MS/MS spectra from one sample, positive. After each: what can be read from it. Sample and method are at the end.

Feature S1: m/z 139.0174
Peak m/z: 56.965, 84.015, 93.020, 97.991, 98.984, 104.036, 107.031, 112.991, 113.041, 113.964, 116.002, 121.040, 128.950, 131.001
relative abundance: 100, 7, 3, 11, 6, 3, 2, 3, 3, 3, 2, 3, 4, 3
Likely calcium adduct ion: CaC4H7N2O+. Confidence 0.92. RT 278 s.

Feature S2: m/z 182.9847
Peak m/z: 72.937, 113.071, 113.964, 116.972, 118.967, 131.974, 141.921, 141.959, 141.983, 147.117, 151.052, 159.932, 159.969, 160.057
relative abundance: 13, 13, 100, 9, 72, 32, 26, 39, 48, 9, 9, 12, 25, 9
Likely inorganic or metal-containing ion. Confidence 0.80. RT 287 s.

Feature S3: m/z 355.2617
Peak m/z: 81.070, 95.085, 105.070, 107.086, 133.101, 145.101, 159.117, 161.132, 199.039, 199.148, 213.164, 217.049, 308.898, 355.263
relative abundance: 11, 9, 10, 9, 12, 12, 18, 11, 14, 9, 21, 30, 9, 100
Fragments with one fitting formula: 159.117 C12H15+, 145.101 C11H13+, 133.101 C10H13+. No confident formula. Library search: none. RT 277 s.

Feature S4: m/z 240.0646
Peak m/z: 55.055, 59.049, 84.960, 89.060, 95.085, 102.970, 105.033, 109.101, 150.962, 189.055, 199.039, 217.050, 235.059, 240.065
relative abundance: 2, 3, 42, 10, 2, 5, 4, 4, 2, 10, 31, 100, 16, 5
Likely calcium adduct ion: CaC8H14N3O3+. Confidence 0.84. RT 279 s.

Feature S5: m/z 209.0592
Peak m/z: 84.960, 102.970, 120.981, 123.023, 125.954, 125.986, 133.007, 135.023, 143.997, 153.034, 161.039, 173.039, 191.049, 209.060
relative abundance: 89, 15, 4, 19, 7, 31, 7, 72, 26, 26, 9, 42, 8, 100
Likely calcium adduct ion: CaC8H13N2O2+. A better scan would help confirm this. Confidence 0.80. RT 279 s.

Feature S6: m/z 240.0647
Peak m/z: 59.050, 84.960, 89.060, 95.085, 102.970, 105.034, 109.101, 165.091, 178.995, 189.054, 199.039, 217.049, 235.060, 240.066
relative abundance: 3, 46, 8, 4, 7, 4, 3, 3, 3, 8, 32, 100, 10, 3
Likely calcium adduct ion: CaC8H14N3O3+. Confidence 0.84. RT 286 s.

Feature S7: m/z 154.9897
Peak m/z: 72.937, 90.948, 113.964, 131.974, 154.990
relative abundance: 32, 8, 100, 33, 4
Likely inorganic or metal-containing ion. Confidence 0.80. RT 276 s.

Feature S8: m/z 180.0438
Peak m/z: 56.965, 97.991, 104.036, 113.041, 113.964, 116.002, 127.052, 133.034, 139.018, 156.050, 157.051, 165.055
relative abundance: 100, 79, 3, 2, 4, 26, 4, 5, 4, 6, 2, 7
Likely calcium adduct ion: CaC6H10N3O+. Confidence 0.94. RT 275 s.

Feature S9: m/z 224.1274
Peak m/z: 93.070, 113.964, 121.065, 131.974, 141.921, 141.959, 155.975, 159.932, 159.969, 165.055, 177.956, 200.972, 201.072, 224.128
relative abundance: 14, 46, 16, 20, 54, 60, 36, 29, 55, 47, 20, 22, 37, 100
Losses from the precursor: C3H9N to 165.055. Ion formula probably C12H18NO3+. This spectrum alone may not be enough to confirm it. Some main peaks are unassigned, so the spectrum may be mixed. RT 289 s.

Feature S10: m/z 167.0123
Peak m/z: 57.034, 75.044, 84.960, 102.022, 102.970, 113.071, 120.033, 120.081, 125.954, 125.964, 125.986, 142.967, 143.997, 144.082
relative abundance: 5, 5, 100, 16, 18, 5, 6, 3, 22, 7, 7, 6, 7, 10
Likely calcium adduct ion: CaC5H7N2O2+. Confidence 0.60. RT 277 s.

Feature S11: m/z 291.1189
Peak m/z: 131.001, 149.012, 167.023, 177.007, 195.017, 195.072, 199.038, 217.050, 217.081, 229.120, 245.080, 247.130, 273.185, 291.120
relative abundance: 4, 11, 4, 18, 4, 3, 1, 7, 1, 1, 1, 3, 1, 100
Losses from the precursor: CO2 to 247.130. Ion formula probably C14H20NaO5+. A better scan would help confirm this. RT 279 s.

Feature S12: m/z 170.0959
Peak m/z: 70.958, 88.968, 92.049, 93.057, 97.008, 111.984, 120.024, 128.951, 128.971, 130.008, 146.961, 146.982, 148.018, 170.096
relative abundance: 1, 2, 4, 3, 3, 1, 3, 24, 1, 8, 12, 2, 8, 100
Losses from the precursor: C6H6 to 92.049. Ion formula probably C12H12N+. Possibly formed in the source. RT 287 s.

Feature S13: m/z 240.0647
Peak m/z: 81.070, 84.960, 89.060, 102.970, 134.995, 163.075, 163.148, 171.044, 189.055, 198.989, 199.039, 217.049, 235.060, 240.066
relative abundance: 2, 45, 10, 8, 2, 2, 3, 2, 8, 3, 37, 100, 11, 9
Likely calcium adduct ion: CaC8H14N3O3+. Confidence 0.84. RT 292 s.

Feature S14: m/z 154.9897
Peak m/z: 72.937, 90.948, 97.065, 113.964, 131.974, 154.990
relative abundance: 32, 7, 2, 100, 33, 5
Likely inorganic or metal-containing ion. Confidence 0.80. RT 283 s.

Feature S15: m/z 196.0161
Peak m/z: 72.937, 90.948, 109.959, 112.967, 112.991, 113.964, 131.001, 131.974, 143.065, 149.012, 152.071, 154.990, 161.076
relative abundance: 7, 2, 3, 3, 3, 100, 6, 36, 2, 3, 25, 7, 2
Likely iron adduct ion: FeC6H10N3O+. Confidence 0.86. RT 292 s.

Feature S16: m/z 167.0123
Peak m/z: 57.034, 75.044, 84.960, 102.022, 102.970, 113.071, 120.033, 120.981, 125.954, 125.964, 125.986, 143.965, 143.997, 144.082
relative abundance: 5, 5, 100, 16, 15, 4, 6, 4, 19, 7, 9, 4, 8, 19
Likely calcium adduct ion: CaC5H7N2O2+. Confidence 0.60. RT 283 s.

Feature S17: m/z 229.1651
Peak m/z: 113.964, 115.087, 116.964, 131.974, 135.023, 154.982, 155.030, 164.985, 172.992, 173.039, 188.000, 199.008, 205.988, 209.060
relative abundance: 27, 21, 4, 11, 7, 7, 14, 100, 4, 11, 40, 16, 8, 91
Composition C10H21N4O2+; not identified further. A better scan would help confirm this. Some main peaks are unassigned, so the spectrum may be mixed. RT 274 s.

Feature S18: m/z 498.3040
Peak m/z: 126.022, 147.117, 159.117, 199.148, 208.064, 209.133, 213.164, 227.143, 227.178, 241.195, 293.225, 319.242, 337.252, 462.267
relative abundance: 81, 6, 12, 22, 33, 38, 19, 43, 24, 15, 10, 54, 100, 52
Ion formula probably C26H44NO8+. Another ion of the same compound would help confirm this. Confidence 0.74. RT 275 s.

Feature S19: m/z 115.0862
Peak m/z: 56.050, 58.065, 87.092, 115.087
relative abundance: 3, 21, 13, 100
Losses from the precursor: CO to 87.092. Assigned ions: 87.092 C4H11N2+, 58.065 C3H8N+. Tentatively 1,3-Dimethyl-2-imidazolidinone, CN1CCN(C)C1=O (C5H10N2O, [M+H]+). Confidence 0.68. RT 277 s.
Ranked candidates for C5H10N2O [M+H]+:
1,3-Dimethyl-2-imidazolidinone, CN1CCN(C)C1=O: 68%
1-methylpiperazin-2-one, CN1CCNCC1=O: 7%
none of these: 25%

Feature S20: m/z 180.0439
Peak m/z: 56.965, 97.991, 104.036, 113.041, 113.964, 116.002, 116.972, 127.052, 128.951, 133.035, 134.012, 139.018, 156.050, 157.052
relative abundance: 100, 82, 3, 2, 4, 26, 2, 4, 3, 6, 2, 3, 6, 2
Likely calcium adduct ion: CaC6H10N3O+. Confidence 0.94. RT 288 s.

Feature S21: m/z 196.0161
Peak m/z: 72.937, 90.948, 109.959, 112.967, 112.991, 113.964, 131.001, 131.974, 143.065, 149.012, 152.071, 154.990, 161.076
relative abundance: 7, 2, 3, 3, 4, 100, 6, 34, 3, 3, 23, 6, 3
Likely iron adduct ion: FeC6H10N3O+. Confidence 0.86. RT 280 s.

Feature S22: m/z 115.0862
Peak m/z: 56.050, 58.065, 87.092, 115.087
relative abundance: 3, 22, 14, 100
Losses from the precursor: CO to 87.092. Assigned ions: 87.092 C4H11N2+, 58.065 C3H8N+, 56.050 C3H6N+. Tentatively 1,3-Dimethyl-2-imidazolidinone, CN1CCN(C)C1=O (C5H10N2O, [M+H]+). Confidence 0.68. RT 288 s.
Ranked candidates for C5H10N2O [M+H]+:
1,3-Dimethyl-2-imidazolidinone, CN1CCN(C)C1=O: 68%
1-methylpiperazin-2-one, CN1CCNCC1=O: 7%
none of these: 25%

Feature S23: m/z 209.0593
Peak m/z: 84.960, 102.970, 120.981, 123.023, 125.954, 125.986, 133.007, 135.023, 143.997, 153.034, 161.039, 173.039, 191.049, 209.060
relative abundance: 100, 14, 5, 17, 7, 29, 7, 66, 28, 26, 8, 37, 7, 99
Likely calcium adduct ion: CaC8H13N2O2+. A better scan would help confirm this. Confidence 0.80. RT 285 s.

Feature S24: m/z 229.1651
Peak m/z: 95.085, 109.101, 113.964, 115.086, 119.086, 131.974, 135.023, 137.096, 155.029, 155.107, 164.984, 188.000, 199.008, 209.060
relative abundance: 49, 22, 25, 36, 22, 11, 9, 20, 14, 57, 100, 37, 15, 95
Composition C10H21N4O2+; not identified further. A better scan would help confirm this. Some main peaks are unassigned, so the spectrum may be mixed. RT 280 s.

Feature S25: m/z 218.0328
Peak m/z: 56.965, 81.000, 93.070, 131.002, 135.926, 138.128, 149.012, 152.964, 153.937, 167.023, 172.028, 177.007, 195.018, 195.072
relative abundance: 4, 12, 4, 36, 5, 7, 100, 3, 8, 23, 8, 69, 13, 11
Likely metal adduct ion. Confidence 0.84. RT 277 s.

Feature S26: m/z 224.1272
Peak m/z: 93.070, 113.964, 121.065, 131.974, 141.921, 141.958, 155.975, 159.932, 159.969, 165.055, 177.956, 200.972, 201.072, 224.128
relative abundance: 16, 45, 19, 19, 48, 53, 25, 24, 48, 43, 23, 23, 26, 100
Losses from the precursor: C3H9N to 165.055. Ion formula probably C12H18NO3+. This spectrum alone may not be enough to confirm it. Some main peaks are unassigned, so the spectrum may be mixed. RT 279 s.

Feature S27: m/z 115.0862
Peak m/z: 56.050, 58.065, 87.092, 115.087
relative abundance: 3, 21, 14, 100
Losses from the precursor: CO to 87.092. Peaks explained: 87.092 C4H11N2+, 58.065 C3H8N+, 56.050 C3H6N+. Tentatively 1,3-Dimethyl-2-imidazolidinone, CN1CCN(C)C1=O (C5H10N2O, [M+H]+). Confidence 0.68. RT 282 s.
Ranked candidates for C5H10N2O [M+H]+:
1,3-Dimethyl-2-imidazolidinone, CN1CCN(C)C1=O: 68%
1-methylpiperazin-2-one, CN1CCNCC1=O: 7%
none of these: 25%

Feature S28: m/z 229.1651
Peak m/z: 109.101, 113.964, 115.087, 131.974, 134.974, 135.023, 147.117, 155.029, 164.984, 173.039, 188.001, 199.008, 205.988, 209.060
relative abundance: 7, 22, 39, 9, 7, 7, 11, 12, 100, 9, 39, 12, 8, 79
Composition C10H21N4O2+; not identified further. A better scan would help confirm this. Some main peaks are unassigned, so the spectrum may be mixed. RT 286 s.

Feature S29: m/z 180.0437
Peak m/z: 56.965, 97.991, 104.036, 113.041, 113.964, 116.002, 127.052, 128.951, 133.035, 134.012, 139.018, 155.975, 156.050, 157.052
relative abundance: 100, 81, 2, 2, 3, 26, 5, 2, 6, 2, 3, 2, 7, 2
Likely calcium adduct ion: CaC6H10N3O+. Confidence 0.94. RT 282 s.

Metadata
Sample origin: Mandrillus sphinx
Acquired on: Q Exactive
Method: LC-MS/MS, Q Exactive, DDA
Material: feces
Extract: 50% methanol
Data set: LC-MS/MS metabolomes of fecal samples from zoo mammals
Tags: Feces
